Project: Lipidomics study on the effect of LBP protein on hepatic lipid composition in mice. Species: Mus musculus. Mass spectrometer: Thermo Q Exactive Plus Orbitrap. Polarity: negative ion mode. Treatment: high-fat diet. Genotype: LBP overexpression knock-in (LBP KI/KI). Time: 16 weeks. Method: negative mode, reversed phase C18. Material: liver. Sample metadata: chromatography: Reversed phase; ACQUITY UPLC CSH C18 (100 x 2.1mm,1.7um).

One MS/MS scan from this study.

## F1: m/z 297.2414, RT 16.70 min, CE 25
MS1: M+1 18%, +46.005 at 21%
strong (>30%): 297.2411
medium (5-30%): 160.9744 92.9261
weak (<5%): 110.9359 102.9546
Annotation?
The ion is C18H33O3-. This scan alone may not settle the call.
